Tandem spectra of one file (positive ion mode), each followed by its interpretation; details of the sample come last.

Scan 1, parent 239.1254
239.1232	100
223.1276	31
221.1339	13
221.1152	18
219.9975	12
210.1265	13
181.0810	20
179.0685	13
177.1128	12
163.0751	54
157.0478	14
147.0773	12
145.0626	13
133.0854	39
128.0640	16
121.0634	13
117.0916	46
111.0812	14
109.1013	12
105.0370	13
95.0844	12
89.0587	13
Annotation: Ion formula probably C11H20NaO4+. Observed at 1.2 min.

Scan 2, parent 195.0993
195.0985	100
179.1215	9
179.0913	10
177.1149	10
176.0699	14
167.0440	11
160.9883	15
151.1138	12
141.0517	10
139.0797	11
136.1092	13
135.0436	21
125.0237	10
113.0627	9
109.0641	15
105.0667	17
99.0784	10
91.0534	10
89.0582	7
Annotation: Ion formula probably C9H16NaO3+. This ion alone may not settle the call. Observed at 1.7 min.

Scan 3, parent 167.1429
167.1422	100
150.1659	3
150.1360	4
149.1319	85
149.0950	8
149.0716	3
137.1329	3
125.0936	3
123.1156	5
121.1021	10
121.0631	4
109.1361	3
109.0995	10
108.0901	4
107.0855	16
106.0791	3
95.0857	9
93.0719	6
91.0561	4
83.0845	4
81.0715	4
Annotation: Ion formula C11H19O+; adduct and structure open. This scan alone may not settle the call. Estimated probability 0.98. Observed at 2.6 min.
Fragment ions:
83.0845 = C6H11+ loss of C5H8O
95.0857 = C7H11+ loss of C4H8O
107.0855 = C8H11+ loss of C3H8O
123.1156 = C9H15+ loss of C2H4O
149.1319 = C11H17+ loss of H2O
167.1422 = C11H19O+ precursor
Candidates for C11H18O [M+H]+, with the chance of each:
Nopol, CC1(C)C2CC=C(CCO)C1C2 (12%)
not listed (88%)

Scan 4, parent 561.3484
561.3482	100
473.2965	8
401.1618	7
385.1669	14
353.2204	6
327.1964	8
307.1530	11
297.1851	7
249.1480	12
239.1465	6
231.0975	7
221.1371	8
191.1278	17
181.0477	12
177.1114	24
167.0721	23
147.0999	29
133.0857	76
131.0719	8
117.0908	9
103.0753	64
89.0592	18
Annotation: Ion C25H53O13+, likely [M+H]+ of C25H52O13; structure open. Estimated probability 0.75. Observed at 3.3 min.
Fragment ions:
89.0592 = C4H9O2+
103.0753 = C5H11O2+
117.0908 = C6H13O2+
133.0857 = C6H13O3+
147.0999 = C7H15O3+
177.1114 = C8H17O4+
181.0477 = C9H9O4+
191.1278 = C9H19O4+
221.1371 = C10H21O5+
239.1465 = C10H23O6+
249.1480 = C15H21O3+
297.1851 = C20H25O2+
307.1530 = C17H23O5+
473.2965 = C21H45O11+ loss of C4H8O2
561.3482 = C25H53O13+ precursor
Candidates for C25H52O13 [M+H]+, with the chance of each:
COCCOCCOCCOCCOCCOCCOCCOCCOCCOCCOCCOCCO (38%)
CC(O)COCCOCCOCCOCCOCCOCCOCCOCCOCCOCCOCCO (6%)
OCCOCCOCCOCCOCCOCCCOCCOCCOCCOCCOCCOCCO (in silico) (4%)
not listed (52%)

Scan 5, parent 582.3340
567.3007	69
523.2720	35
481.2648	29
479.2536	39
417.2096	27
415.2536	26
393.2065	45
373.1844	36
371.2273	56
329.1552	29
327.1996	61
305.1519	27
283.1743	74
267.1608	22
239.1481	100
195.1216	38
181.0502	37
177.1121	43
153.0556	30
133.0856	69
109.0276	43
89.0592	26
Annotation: By mass alone: 89.0592 C4H9O2+. Commonly read as 89.0592 (polyethylene glycol unit), though other structures fit. Observed at 3.5 min.

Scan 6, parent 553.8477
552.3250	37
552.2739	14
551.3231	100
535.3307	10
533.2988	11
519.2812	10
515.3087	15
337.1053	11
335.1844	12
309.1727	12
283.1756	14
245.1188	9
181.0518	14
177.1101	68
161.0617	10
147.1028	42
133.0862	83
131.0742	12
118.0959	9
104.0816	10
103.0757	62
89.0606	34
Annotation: By mass alone: 133.0862 C6H13O3+, 118.0959 C4H12N3O+, 103.0757 C5H11O2+, 89.0606 C4H9O2+. Commonly read as 133.0862 (polyethylene glycol unit), 89.0606 (polyethylene glycol unit), though other structures fit. Observed at 3.9 min.

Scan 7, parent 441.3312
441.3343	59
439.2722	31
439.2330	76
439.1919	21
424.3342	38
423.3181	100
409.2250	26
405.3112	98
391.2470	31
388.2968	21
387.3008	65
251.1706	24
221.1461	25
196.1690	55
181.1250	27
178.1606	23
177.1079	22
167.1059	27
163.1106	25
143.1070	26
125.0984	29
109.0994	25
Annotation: Ion formula probably C24H45N2O5+. Estimated probability 0.72. Observed at 4.1 min.
Fragment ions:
143.1070 = C8H15O2+
163.1106 = C11H15O+
167.1059 = C10H15O2+
196.1690 = C12H22NO+
387.3008 = C24H39N2O2+ loss of 3 H2O
405.3112 = C24H41N2O3+ loss of 2 H2O
423.3181 = C24H43N2O4+ loss of H2O
441.3343 = C24H45N2O5+ precursor

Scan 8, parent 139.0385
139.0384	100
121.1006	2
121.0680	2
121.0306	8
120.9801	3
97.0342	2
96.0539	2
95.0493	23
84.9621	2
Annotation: Ion C7H7O3+, likely [M+H]+ of C7H6O3; structure open. This scan alone may not settle the call. Estimated probability 0.80. Observed at 4.4 min.
Fragment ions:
95.0493 = C6H7O+ loss of CO2
139.0384 = C7H7O3+ precursor

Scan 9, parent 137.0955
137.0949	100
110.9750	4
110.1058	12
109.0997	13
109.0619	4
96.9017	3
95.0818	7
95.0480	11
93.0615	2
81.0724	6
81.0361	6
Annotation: Ion formula probably C9H13O+. This ion alone may not settle the call. Observed at 4.4 min.

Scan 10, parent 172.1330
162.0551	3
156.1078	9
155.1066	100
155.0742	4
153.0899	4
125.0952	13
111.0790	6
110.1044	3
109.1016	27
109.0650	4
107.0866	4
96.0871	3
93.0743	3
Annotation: Ion C9H18NO2+, likely [M+NH4]+ of C9H14O2; structure open. Estimated probability 0.87. Observed at 4.5 min.
Fragment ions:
109.0650 = C7H9O+ loss of C2H9NO
109.1016 = C8H13+ loss of CH5NO2
111.0790 = C7H11O+ loss of C2H7NO
125.0952 = C8H13O+ loss of CH5NO
155.1066 = C9H15O2+ loss of NH3

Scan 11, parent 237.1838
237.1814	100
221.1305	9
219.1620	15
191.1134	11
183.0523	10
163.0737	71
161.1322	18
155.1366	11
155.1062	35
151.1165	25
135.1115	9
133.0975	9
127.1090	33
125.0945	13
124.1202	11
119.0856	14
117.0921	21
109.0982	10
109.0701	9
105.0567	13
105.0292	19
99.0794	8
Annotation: By mass alone: 161.1322 C12H17+, 119.0856 C9H11+. Observed at 4.9 min.

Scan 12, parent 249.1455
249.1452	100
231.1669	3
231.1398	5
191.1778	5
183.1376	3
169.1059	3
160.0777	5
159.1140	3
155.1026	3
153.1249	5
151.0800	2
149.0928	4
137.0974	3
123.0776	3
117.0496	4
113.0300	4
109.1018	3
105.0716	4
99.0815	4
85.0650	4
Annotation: Ion formula C13H22NaO3+; adduct and structure open. This ion alone may not settle the call. Observed at 5.3 min.

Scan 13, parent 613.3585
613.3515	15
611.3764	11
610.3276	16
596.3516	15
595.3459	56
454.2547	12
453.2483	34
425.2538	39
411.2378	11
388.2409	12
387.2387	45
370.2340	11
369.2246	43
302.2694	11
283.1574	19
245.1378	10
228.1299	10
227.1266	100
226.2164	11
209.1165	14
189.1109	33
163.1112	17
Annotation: Ranked ion formulas (unconfirmed): C33H49N4O7+ (92% of fragment height). Mass differences fit H2O to 595.3459. Observed at 5.8 min.

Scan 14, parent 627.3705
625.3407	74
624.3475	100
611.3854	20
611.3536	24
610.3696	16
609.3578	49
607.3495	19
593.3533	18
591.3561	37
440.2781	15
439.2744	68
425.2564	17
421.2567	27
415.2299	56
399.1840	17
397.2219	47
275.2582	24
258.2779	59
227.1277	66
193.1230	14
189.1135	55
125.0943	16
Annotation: Mass differences fit H2O to 609.3578. Observed at 5.9 min.

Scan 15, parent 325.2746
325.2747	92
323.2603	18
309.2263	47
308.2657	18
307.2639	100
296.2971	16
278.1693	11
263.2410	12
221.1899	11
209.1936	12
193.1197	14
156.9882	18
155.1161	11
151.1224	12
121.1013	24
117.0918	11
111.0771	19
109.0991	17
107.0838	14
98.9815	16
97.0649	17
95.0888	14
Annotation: Ion formula probably C20H37O3+. Observed at 6.1 min.

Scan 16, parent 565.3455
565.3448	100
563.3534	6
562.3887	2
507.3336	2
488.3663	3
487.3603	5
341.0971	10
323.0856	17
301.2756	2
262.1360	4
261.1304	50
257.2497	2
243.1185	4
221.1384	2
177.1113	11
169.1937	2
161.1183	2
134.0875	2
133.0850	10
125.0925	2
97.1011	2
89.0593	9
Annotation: Ranked ion formulas (unconfirmed): C28H50N2NaO8+ (79% of fragment height). By mass alone: 89.0593 C4H9O2+. Commonly read as 89.0593 (polyethylene glycol unit), though other structures fit. Observed at 6.7 min.

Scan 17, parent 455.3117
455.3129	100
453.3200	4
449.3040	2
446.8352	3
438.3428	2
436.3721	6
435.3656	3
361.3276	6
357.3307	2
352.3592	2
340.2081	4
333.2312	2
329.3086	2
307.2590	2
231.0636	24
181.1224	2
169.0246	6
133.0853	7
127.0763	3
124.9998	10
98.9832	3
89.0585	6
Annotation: By mass alone: 89.0585 C4H9O2+. Commonly read as 89.0585 (polyethylene glycol unit), though other structures fit. Observed at 7.4 min.

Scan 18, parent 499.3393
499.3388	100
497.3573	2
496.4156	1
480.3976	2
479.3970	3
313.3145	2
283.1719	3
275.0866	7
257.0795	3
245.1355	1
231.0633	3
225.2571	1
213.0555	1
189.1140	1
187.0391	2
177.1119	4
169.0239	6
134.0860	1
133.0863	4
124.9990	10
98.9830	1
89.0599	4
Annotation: Ion formula probably C24H52O8P+. Estimated probability 0.58. Observed at 7.5 min.
Fragment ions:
89.0599 = C4H9O2+
98.9830 = H4O4P+
124.9990 = C2H6O4P+
133.0863 = C6H13O3+
177.1119 = C8H17O4+
225.2571 = C16H33+
275.0866 = C8H20O8P+
499.3388 = C24H52O8P+ precursor
Candidates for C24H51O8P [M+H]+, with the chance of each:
CCCCCCCCCCCCCCCCOCCOCCOCCOCCOP(=O)(O)O (31%)
bis[2-(2-octoxyethoxy)ethyl] hydrogen phosphate, CCCCCCCCOCCOCCOP(=O)(O)OCCOCCOCCCCCCCC (6%)
bis[2-[2-(2-ethylhexoxy)ethoxy]ethyl] hydrogen phosphate, CCCCC(CC)COCCOCCOP(=O)(O)OCCOCCOCC(CC)CCCC (4%)
not listed (59%)

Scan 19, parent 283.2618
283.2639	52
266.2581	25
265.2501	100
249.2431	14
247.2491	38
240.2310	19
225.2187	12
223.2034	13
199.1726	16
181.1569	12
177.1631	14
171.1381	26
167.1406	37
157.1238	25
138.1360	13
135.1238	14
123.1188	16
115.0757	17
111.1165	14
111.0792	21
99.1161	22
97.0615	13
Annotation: A weak lead: FA 18:1, C18H34O2, [M+H]+. Observed at 9.5 min.

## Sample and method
Study organism: Homo sapiens
Instrument: maXis
Preparation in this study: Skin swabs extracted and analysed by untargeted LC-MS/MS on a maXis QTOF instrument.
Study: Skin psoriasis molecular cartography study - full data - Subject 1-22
